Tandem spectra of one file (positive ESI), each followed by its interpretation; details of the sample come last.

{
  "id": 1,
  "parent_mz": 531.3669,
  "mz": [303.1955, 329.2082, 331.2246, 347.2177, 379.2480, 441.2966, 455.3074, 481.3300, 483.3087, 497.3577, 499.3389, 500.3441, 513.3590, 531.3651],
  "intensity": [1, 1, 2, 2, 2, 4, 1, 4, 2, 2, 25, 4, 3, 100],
  "assignment": ["C19H27O3+", "C19H30NaO3+", "C19H32NaO3+", "C19H32NaO4+", "C22H35O5+", "C26H42NaO4+ (loss of C4H10O2)", "", "", "", "", "C29H48NaO5+ (loss of CH4O)", "", "", "precursor"]
}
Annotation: Tentative composition C30H52NaO6+. This ion alone may not settle the call. (p = 0.66). It comes off at 7.8 min.

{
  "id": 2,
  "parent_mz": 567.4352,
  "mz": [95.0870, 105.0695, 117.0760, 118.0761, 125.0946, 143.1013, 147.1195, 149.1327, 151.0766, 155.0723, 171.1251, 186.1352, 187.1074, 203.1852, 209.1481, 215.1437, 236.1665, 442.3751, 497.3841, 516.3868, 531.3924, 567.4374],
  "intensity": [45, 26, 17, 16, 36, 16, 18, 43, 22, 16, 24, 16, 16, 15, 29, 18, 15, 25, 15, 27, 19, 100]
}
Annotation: Low-mass fragments fit 105.0695 C8H9+. It comes off at 7.8 min.

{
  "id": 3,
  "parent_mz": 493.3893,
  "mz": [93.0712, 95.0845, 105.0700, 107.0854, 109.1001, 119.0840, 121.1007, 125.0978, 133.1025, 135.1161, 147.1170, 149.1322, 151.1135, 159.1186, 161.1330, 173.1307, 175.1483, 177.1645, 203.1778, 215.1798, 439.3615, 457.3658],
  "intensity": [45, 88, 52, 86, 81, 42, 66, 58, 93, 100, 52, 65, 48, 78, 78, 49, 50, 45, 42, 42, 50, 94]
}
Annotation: C30H53O5+; most likely C30H52O5 as [M+H]+. No structure assigned. It comes off at 7.8 min.

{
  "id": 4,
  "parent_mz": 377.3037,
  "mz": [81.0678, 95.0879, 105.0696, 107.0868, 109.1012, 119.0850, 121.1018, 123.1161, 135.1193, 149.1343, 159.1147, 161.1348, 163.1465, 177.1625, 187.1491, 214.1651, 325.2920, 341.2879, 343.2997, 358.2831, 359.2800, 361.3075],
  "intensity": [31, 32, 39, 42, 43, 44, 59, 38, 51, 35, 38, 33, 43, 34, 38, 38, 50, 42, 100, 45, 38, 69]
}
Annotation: The ion is C24H41O3+. It comes off at 7.9 min.

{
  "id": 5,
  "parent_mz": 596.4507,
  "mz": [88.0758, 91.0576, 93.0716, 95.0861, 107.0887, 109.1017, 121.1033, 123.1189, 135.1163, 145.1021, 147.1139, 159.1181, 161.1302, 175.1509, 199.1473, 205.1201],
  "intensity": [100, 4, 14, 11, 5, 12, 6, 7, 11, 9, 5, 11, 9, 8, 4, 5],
  "assignment": ["C4H10NO+", "", "", "C7H11+", "", "C8H13+", "", "", "", "C11H13+", "", "", "", "", "C15H19+", ""]
}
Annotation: Tentative composition C34H62NO7+. (p = 0.61). It comes off at 7.9 min.

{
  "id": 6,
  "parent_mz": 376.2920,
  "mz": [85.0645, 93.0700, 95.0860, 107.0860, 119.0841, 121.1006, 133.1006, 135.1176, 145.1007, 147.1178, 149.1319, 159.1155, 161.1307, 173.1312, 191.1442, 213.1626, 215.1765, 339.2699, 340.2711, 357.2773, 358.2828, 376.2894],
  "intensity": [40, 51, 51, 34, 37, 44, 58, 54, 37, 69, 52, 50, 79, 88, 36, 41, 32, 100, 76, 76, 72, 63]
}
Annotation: Losses from the precursor: H2O to 358.2828, 2 H2O to 340.2711. Low-mass fragments fit 145.1007 C11H13+, 107.0860 C8H11+, 95.0860 C7H11+, 93.0700 C7H9+. It comes off at 7.9 min.

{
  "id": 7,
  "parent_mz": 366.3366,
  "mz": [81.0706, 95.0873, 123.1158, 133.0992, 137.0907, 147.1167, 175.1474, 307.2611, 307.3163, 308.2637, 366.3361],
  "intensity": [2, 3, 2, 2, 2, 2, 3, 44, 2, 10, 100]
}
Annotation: The ion is C23H44NO2+. A better scan would help confirm this. It comes off at 7.9 min.

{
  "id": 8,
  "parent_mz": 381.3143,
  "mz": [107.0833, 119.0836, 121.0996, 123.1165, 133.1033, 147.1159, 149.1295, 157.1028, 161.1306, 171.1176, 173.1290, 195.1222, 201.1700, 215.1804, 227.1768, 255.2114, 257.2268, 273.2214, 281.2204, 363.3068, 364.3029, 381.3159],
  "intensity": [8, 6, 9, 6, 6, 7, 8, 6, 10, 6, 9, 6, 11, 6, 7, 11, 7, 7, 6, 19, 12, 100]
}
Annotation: The ion is C27H41O+. This ion alone may not settle the call. It comes off at 8.0 min.

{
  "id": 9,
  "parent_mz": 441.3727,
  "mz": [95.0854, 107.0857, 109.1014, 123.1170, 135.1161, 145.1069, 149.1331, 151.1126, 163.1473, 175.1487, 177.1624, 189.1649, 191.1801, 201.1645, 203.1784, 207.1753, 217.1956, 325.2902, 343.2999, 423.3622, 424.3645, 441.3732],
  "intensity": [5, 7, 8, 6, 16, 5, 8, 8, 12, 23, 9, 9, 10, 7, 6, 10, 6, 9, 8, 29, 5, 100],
  "assignment": ["C7H11+", "C8H11+", "C8H13+", "", "", "", "", "C10H15O+", "", "", "", "", "C14H23+", "C15H21+", "", "C14H23O+", "C16H25+", "C24H37+", "C24H39O+ (loss of C6H10O)", "C30H47O+ (loss of H2O)", "", "precursor"]
}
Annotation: The ion is C30H49O2+. A better scan would help confirm this. (p = 0.96). It comes off at 8.0 min.

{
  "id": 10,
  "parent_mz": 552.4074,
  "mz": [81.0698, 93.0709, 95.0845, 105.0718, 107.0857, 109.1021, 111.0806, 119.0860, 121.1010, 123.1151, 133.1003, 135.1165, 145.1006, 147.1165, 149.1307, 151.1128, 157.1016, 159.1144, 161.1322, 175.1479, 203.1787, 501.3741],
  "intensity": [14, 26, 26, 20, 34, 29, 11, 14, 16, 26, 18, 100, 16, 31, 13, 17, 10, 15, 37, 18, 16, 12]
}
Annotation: Low-mass fragments fit 157.1016 C12H13+, 145.1006 C11H13+, 119.0860 C9H11+, 111.0806 C7H11O+, 107.0857 C8H11+, 81.0698 C6H9+. It comes off at 8.1 min.

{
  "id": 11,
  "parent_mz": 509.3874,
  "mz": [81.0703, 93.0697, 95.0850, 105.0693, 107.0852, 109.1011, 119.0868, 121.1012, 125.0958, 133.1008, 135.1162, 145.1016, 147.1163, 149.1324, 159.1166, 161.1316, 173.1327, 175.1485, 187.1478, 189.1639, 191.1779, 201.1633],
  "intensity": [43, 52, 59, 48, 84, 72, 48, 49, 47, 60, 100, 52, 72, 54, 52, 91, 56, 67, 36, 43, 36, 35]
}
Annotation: Low-mass fragments fit 173.1327 C13H17+, 145.1016 C11H13+, 109.1011 C8H13+, 107.0852 C8H11+, 105.0693 C8H9+, 95.0850 C7H11+, 93.0697 C7H9+, 81.0703 C6H9+. It comes off at 8.1 min.

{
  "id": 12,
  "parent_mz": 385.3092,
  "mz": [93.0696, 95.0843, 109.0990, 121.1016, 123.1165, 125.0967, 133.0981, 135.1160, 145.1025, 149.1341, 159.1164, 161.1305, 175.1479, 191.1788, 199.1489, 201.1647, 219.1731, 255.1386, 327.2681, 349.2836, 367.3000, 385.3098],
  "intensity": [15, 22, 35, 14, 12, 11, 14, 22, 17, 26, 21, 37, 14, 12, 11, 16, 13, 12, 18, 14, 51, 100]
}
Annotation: The ion is C26H41O2+. It comes off at 8.1 min.

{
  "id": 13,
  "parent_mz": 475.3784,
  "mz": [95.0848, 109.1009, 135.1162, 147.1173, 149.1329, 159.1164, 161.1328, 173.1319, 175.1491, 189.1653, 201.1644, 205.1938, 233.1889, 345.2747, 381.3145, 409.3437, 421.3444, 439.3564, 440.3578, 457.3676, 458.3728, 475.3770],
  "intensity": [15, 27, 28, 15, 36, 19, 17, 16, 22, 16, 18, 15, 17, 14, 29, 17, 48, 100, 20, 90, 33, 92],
  "assignment": ["C7H11+", "C8H13+", "", "", "", "", "", "C13H17+", "", "", "C15H21+", "", "C16H25O+", "", "C27H41O+ (loss of C3H10O3)", "", "C30H45O+ (loss of 3 H2O)", "C30H47O2+ (loss of 2 H2O)", "", "C30H49O3+ (loss of H2O)", "", "precursor"]
}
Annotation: Tentatively Soyasapogenol A, CC1(C)CC2C3=CCC4C5(C)CCC(O)C(C)(CO)C5CCC4(C)C3(C)CCC2(C)C(O)C1O or a related isomer (C30H50O4, [M+H]+). (p = 0.54). It comes off at 8.2 min.
Structure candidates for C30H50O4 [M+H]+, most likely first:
  Soyasapogenol A, CC1(C)CC2C3=CCC4C5(C)CCC(O)C(C)(CO)C5CCC4(C)C3(C)CCC2(C)C(O)C1O 0.39
  Dihydropriverogenin A, CC1(C)CC(O)C2(CO)C(O)CC3(C)C(=CCC4C5(C)CCC(O)C(C)(C)C5CCC43C)C2C1 0.03
  CC1(C)CCC23COC4(CCC5C6(C)CCC(O)C(C)(CO)C6CCC5(C)C4(C)CC2O)C3C1 0.03
  other 0.55

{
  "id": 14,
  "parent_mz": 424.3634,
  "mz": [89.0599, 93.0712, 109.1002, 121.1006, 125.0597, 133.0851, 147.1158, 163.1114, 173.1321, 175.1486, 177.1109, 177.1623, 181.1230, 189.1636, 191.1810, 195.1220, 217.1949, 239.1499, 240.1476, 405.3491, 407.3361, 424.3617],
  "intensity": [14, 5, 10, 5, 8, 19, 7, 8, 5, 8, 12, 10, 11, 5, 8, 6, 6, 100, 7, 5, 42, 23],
  "assignment": ["", "", "C8H13+", "", "C7H9O2+", "", "", "C11H15O+", "C13H17+", "", "", "", "C11H17O2+", "C14H21+", "", "C8H19O5+", "C16H25+", "C10H23O6+", "", "", "C22H47O6+ (loss of NH3)", "precursor"]
}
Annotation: [M+NH4]+ of C22H46O6; probably Laureth-5, CCCCCCCCCCCCOCCOCCOCCOCCOCCO or a near isomer. (p = 0.83). It comes off at 8.2 min.
Structure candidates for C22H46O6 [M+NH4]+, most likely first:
  Laureth-5, CCCCCCCCCCCCOCCOCCOCCOCCOCCO 0.83
  other 0.17

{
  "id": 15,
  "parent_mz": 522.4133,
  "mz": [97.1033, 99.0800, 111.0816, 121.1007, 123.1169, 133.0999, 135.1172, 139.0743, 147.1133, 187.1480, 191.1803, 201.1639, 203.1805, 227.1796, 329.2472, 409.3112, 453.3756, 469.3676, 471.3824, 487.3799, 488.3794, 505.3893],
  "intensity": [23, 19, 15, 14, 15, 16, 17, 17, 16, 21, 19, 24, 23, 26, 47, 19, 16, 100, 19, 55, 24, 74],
  "assignment": ["", "C6H11O+", "", "", "", "", "", "", "", "C14H19+", "C14H23+", "C15H21+", "", "C17H23+", "", "C28H41O2+", "", "C31H49O3+ (loss of 2 H2O + NH3)", "", "C31H51O4+ (loss of H2O + NH3)", "", "C31H53O5+ (loss of NH3)"]
}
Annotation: Tentative composition C31H56NO5+. (p = 0.66). It comes off at 8.3 min.

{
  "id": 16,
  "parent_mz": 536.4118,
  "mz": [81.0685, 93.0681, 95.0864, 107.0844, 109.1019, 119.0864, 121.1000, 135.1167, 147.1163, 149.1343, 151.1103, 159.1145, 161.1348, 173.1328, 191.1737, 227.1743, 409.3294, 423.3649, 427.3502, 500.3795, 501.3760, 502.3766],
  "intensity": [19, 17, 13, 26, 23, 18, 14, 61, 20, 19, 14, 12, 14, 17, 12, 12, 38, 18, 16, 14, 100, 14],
  "assignment": ["", "", "C7H11+", "", "C8H13+", "C9H11+", "", "", "", "", "", "", "", "C13H17+", "", "", "", "C27H51OS+", "", "", "C32H53O2S+ (loss of H2O + NH3)", ""]
}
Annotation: Tentative composition C32H58NO3S+. (p = 0.61). It comes off at 8.4 min.

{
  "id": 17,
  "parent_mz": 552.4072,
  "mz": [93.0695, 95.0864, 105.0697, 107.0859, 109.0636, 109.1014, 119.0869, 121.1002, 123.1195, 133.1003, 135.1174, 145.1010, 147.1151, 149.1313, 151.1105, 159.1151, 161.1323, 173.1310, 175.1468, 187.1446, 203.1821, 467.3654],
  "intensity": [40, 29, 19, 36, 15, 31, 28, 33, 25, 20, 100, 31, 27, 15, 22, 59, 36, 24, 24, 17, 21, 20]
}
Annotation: Low-mass fragments fit 145.1010 C11H13+, 109.1014 C8H13+, 107.0859 C8H11+, 105.0697 C8H9+, 93.0695 C7H9+. It comes off at 8.5 min.

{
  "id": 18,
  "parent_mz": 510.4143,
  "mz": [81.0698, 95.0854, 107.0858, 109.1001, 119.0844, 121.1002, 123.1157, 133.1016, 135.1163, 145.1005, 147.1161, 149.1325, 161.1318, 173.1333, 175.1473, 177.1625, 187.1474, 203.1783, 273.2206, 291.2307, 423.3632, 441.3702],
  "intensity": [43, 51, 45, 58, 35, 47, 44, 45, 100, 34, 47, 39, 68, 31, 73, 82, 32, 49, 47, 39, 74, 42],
  "assignment": ["C6H9+", "C7H11+", "C8H11+", "", "", "", "", "", "", "C11H13+", "", "", "", "C13H17+", "", "", "C14H19+", "", "C19H29O+", "C19H31O2+", "", ""]
}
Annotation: Tentative composition C30H56NO5+. (p = 0.84). It comes off at 8.5 min.

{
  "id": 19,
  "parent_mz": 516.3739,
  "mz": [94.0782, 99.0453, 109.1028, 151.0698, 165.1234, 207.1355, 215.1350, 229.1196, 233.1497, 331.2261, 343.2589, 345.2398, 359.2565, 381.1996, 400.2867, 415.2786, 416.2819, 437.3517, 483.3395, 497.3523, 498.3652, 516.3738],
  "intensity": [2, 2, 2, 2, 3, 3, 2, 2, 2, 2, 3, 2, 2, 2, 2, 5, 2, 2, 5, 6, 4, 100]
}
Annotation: Losses from the precursor: H2O to 498.3652. Low-mass fragments fit 165.1234 C6H17N2O3+. It comes off at 8.5 min.

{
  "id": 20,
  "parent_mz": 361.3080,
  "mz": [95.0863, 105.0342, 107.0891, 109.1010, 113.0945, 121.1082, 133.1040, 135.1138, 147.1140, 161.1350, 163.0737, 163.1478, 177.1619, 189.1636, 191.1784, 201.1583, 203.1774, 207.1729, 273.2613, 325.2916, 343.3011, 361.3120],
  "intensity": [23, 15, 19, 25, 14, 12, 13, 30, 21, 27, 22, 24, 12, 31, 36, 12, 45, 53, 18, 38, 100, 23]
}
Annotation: Low-mass fragments fit 109.1010 C8H13+. It comes off at 8.5 min.

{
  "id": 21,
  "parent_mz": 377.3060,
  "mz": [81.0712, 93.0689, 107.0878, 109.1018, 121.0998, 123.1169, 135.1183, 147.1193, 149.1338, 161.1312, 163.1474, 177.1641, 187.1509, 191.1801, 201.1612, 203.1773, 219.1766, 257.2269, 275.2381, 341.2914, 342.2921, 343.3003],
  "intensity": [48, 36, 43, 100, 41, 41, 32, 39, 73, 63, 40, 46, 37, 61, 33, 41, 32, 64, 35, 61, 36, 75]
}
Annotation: The ion is C24H41O3+. It comes off at 8.6 min.

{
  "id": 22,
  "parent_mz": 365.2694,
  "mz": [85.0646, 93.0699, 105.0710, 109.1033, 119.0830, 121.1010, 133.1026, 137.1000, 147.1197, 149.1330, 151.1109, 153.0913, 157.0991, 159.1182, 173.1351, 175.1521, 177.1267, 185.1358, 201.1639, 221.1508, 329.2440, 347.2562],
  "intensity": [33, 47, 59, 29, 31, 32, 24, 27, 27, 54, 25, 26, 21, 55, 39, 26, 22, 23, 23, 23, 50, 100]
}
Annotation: Tentative composition C22H37O4+. It comes off at 8.6 min.

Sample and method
Source given for the study: eudicotyledons
Mass spectrometer: Maxis II q-TOF
Preparation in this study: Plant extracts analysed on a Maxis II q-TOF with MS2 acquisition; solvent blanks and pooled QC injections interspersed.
Project: Various plant parts
Tags: Euphorbia, LC-MS
MassIVE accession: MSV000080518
